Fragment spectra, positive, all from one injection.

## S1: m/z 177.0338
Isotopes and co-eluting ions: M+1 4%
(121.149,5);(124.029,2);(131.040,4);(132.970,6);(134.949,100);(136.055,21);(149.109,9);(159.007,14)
Reads as inorganic or metal-containing ion. This scan alone may not settle the call. Elutes at 547 s. Energy setting: 35.

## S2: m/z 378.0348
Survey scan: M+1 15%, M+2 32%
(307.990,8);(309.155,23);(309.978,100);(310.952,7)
Reads as inorganic or metal-containing ion. Elutes at 548 s. Energy setting: 35.

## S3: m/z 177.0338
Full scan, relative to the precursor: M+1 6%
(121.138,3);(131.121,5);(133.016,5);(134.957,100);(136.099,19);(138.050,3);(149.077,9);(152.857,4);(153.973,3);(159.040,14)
Reads as inorganic or metal-containing ion. This scan alone may not settle the call. Elutes at 549 s. Energy setting: 35.

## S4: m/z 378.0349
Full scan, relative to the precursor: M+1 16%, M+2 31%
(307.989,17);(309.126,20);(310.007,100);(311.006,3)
Reads as inorganic or metal-containing ion. This scan alone may not settle the call. Elutes at 550 s. Energy setting: 35.

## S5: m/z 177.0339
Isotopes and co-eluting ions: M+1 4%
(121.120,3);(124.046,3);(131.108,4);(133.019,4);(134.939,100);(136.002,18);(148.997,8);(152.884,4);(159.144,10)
Reads as inorganic or metal-containing ion. This scan alone may not settle the call. Elutes at 551 s. Energy setting: 35.

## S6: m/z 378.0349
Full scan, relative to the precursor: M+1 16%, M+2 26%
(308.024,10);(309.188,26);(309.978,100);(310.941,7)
Reads as inorganic or metal-containing ion. This scan alone may not settle the call. Elutes at 552 s. Energy setting: 35.

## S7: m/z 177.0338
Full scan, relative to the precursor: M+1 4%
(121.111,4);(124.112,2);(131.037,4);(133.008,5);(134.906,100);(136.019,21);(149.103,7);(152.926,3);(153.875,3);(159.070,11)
Reads as inorganic or metal-containing ion. This scan alone may not settle the call. Elutes at 553 s. Energy setting: 35.

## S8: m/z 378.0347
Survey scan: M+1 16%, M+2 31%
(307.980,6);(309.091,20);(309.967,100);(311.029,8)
Reads as inorganic or metal-containing ion. Elutes at 554 s. Energy setting: 35.

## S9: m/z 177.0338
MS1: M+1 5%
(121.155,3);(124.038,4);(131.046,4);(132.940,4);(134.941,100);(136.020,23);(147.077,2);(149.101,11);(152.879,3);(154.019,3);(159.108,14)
Reads as inorganic or metal-containing ion. Elutes at 555 s. Energy setting: 35.

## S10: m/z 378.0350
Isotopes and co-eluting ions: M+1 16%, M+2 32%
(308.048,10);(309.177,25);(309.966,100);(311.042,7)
Reads as inorganic or metal-containing ion. This scan alone may not settle the call. Elutes at 556 s. Energy setting: 35.

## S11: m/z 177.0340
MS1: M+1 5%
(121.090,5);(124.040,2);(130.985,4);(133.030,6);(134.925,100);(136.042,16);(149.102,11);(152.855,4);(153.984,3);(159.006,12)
Reads as inorganic or metal-containing ion. This scan alone may not settle the call. Elutes at 557 s. Energy setting: 35.

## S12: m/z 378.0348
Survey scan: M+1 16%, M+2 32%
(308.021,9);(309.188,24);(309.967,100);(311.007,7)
Reads as inorganic or metal-containing ion. This scan alone may not settle the call. Elutes at 558 s. Energy setting: 35.

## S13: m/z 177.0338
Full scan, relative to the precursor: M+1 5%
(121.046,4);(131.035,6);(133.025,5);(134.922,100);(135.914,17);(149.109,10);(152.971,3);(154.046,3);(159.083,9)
Reads as inorganic or metal-containing ion. Elutes at 559 s. Energy setting: 35.

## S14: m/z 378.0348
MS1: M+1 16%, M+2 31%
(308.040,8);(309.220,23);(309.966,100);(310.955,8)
Reads as inorganic or metal-containing ion. Elutes at 560 s. Energy setting: 35.

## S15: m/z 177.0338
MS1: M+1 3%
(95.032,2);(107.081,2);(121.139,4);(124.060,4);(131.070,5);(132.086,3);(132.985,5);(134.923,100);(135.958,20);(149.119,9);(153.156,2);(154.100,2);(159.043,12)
Reads as inorganic or metal-containing ion. This scan alone may not settle the call. Elutes at 560 s. Energy setting: 35.

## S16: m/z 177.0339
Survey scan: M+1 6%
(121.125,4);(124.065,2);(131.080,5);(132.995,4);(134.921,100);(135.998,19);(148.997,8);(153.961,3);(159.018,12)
Reads as inorganic or metal-containing ion. This scan alone may not settle the call. Elutes at 562 s. Energy setting: 35.

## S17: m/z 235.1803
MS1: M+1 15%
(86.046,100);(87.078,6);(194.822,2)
Best ion formula, uncertain: C14H23N2O+. Elutes at 566 s. Energy setting: 35.

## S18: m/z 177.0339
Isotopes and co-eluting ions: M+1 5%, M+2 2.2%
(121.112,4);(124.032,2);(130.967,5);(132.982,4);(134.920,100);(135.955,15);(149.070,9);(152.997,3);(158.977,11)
Reads as inorganic or metal-containing ion. This scan alone may not settle the call. Elutes at 566 s. Energy setting: 35.

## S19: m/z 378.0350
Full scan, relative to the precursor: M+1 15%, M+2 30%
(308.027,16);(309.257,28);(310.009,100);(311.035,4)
Reads as inorganic or metal-containing ion. This scan alone may not settle the call. Elutes at 567 s. Energy setting: 35.

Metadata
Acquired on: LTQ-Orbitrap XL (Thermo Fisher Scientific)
Sample: blank or medium control
Dataset: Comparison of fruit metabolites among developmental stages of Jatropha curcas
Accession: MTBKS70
